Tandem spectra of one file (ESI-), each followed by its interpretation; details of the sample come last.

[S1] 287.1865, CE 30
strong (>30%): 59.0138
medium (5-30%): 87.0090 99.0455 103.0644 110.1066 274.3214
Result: Best ion formula, uncertain: C15H27O5-. (p = 0.80) The spectrum may be mixed. Eluted at 1.8 min.
Annotated peaks: 59.0138 = C2H3O2-; 87.0090 = C3H3O3-; 99.0455 = C5H7O2-

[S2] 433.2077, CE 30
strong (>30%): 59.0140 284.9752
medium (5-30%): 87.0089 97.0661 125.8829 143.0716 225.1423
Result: Best ion formula, uncertain: C20H33O10-. A better scan would help confirm this. (p = 0.85) The spectrum may be mixed. Eluted at 1.8 min.
Annotated peaks: 59.0140 = C2H3O2-; 87.0089 = C3H3O3-; 97.0661 = C6H9O-; 143.0716 = C7H11O3-

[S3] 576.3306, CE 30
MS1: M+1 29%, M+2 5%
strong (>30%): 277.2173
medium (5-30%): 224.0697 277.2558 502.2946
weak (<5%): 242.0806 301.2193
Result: C28H51NO9P-; most likely C26H48NO7P as [M+CH3COO]-. No structure assigned. Likely class: Glycerophospholipids. A better scan would help confirm this. (p = 0.79). Eluted at 1.9 min.
Annotated peaks: 224.0697 = C7H15NO5P-; 277.2173 = C18H29O2-; 502.2946 = C25H45NO7P-

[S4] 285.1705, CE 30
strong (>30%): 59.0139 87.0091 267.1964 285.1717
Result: Best ion formula, uncertain: C15H25O5-. (p = 0.62) The spectrum may be mixed. Eluted at 1.8 min.
Annotated peaks: 59.0139 = C2H3O2-; 87.0091 = C3H3O3-; 285.1717 = precursor

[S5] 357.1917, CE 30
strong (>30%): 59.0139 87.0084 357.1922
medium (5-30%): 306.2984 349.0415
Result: Best ion formula, uncertain: C18H29O7-. (p = 0.86) The spectrum may be mixed. Eluted at 1.8 min.
Annotated peaks: 59.0139 = C2H3O2-; 87.0084 = C3H3O3-; 357.1922 = precursor

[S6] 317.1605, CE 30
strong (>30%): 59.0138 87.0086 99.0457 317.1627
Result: Best ion formula, uncertain: C15H25O7-. (p = 0.50) The spectrum may be mixed. Eluted at 1.8 min.
Annotated peaks: 59.0138 = C2H3O2-; 87.0086 = C3H3O3-; 99.0457 = C5H7O2-; 317.1627 = precursor

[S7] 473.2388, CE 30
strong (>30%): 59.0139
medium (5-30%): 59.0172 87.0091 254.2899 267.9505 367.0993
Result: Best ion formula, uncertain: C23H37O10-. This ion alone may not settle the call. (p = 0.62) The spectrum may be mixed. Eluted at 1.8 min.
Annotated peaks: 59.0139 = C2H3O2-; 87.0091 = C3H3O3-

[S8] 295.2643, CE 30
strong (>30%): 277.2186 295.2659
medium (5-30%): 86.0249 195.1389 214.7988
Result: Best ion formula, uncertain: C19H35O2-. A better scan would help confirm this. The spectrum may be mixed. Eluted at 1.8 min.

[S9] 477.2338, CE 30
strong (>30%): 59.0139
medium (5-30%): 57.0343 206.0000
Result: Best ion formula, uncertain: C22H37O11-. A better scan would help confirm this. (p = 0.89) The spectrum may be mixed. Eluted at 1.8 min.
Annotated peaks: 57.0343 = C3H5O-; 59.0139 = C2H3O2-

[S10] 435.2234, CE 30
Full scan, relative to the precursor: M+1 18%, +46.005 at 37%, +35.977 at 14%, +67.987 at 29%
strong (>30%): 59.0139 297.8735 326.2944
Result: Best ion formula, uncertain: C20H35O10-. A better scan would help confirm this. (p = 0.88). Eluted at 1.8 min.
Annotated peaks: 59.0139 = C2H3O2-

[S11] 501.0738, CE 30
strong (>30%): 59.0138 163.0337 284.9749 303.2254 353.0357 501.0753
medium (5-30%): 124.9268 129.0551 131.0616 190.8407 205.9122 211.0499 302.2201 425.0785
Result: Unassigned. The spectrum may be mixed. Eluted at 1.8 min.

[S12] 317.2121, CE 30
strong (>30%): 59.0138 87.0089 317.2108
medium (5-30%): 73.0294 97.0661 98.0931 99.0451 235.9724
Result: Best ion formula, uncertain: C20H29O3-. (p = 0.85) The spectrum may be mixed. Eluted at 1.9 min.
Annotated peaks: 59.0138 = C2H3O2-; 73.0294 = C3H5O2-; 87.0089 = C3H3O3-; 97.0661 = C6H9O-; 99.0451 = C5H7O2-; 317.2108 = precursor

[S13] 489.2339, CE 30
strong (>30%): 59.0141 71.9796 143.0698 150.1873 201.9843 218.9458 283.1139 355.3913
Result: Best ion formula, uncertain: C23H37O11-. This ion alone may not settle the call. Some main peaks are unassigned, so the spectrum may be mixed. The spectrum may be mixed. Eluted at 1.8 min.

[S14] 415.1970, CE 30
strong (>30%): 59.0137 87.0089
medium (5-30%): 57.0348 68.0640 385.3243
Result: Composition C20H31O9-; not identified further. A better scan would help confirm this. (p = 0.94) The spectrum may be mixed. Eluted at 1.8 min.
Annotated peaks: 57.0348 = C3H5O-; 59.0137 = C2H3O2-; 87.0089 = C3H3O3-

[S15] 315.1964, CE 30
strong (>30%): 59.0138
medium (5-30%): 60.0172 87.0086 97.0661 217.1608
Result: C20H27O3-; most likely C20H28O3 as [M-H]-. No structure assigned. A better scan would help confirm this. (p = 0.75) The spectrum may be mixed. Eluted at 1.8 min.
Annotated peaks: 59.0138 = C2H3O2-; 87.0086 = C3H3O3-; 97.0661 = C6H9O-

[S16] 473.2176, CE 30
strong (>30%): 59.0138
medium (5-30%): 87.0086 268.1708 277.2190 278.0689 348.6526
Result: Best ion formula, uncertain: C26H33O8-. A better scan would help confirm this. (p = 0.72) The spectrum may be mixed. Eluted at 1.8 min.
Annotated peaks: 59.0138 = C2H3O2-; 87.0086 = C3H3O3-

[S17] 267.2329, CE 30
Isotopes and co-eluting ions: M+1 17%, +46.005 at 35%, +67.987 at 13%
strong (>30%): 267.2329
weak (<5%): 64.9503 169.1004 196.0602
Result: Best ion formula, uncertain: C17H31O2-. A better scan would help confirm this. Eluted at 1.8 min.

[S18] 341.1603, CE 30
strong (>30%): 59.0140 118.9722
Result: Composition C17H25O7-; not identified further. A better scan would help confirm this. (p = 0.96) The spectrum may be mixed. Eluted at 1.8 min.
Annotated peaks: 59.0140 = C2H3O2-

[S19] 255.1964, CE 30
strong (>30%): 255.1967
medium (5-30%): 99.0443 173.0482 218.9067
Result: Best ion formula, uncertain: C15H27O3-. A better scan would help confirm this. The spectrum may be mixed. Eluted at 1.9 min.

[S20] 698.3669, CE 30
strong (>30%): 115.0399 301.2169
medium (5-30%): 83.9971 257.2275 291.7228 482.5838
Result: Tentative formulas, best first: C35H57NO11P- (66% of fragment height). Top candidate: [M-H]- of C35H58NO11P. If C35H57NO11P-: peaks explained: 301.2169 C20H29O2-, 257.2275 C19H29-, 115.0399 C5H7O3-. Eluted at 1.8 min.

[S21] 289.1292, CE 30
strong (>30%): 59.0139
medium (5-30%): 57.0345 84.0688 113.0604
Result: Best ion formula, uncertain: C13H21O7-. (p = 0.82) The spectrum may be mixed. Eluted at 1.9 min.
Annotated peaks: 57.0345 = C3H5O-; 59.0139 = C2H3O2-; 113.0604 = C6H9O2-

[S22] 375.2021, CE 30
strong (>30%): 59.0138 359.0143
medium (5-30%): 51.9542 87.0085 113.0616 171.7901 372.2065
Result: Composition C18H31O8-; not identified further. A better scan would help confirm this. (p = 0.94) The spectrum may be mixed. Eluted at 1.8 min.
Annotated peaks: 59.0138 = C2H3O2-; 87.0085 = C3H3O3-; 113.0616 = C6H9O2-

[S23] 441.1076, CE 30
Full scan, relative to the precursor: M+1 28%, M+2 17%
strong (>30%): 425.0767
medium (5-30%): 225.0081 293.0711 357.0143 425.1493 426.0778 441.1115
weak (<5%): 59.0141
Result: Tentative formulas, best first: C16H27O10P2- (65% of fragment height); C17H21N4O8S- (65% of fragment height). Top candidate: [M-H]- of C16H28O10P2. If C16H27O10P2-: main product ions: 425.0767 C15H23O10P2-, 357.0143 C10H15O10P2-, 293.0711 C11H19O5P2-, 225.0081 C6H11O5P2-. Eluted at 1.8 min.

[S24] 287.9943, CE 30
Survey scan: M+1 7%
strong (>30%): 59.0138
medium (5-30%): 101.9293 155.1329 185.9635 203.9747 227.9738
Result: Tentative formulas, best first: C6H11NO8PS- (64% of fragment height). Mass differences fit C2H4O2 to 227.9738. Eluted at 1.9 min.

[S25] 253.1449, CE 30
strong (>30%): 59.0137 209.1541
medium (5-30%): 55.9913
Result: C14H21O4-; most likely C14H22O4 as [M-H]-. No structure assigned. A better scan would help confirm this. (p = 0.78) The spectrum may be mixed. Eluted at 1.8 min.
Chance of each structure for C14H22O4 [M-H]-: C=C1C(=O)OC(CCCCCCCC)C1C(=O)O 23%; 4-methyl-2-octyl-5-oxo-2H-furan-3-carboxylic acid, CCCCCCCCC1OC(=O)C(C)=C1C(=O)O 3%; not listed 74%
Annotated peaks: 59.0137 = C2H3O2-; 209.1541 = C13H21O2-

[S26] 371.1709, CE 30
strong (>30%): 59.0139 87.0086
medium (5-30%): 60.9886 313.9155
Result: Best ion formula, uncertain: C18H27O8-. (p = 0.83) The spectrum may be mixed. Eluted at 1.8 min.
Annotated peaks: 59.0139 = C2H3O2-; 87.0086 = C3H3O3-

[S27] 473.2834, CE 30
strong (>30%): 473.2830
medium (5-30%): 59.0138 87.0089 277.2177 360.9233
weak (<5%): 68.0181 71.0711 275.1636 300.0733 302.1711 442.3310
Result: Unknown. The spectrum may be mixed. Eluted at 1.9 min.

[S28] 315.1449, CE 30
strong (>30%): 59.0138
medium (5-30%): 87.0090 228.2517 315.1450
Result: Best ion formula, uncertain: C15H23O7-. (p = 0.68) The spectrum may be mixed. Eluted at 1.9 min.
Annotated peaks: 59.0138 = C2H3O2-; 87.0090 = C3H3O3-; 315.1450 = precursor

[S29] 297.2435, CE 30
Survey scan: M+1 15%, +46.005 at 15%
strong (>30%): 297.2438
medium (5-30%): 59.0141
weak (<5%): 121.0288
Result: Best ion formula, uncertain: C18H33O3-. A better scan would help confirm this. (p = 0.88). Eluted at 1.8 min.
Annotated peaks: 59.0141 = C2H3O2-; 297.2438 = precursor

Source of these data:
Organism or sample type: Caenorhabditis elegans
MS platform: Thermo Orbitrap ID-X Tribrid
Sample: method: negative mode lipidomics, C18; medium: NGM plates with OP50, 51 mM NaCl; genotype: wild type; time: day 1 adult; material: whole worms (day 1 adults); chromatography: Reversed phase; Thermo Accucore Vanquish C18+ UHPLC (100 x 2.1mm, 1.5um)
Data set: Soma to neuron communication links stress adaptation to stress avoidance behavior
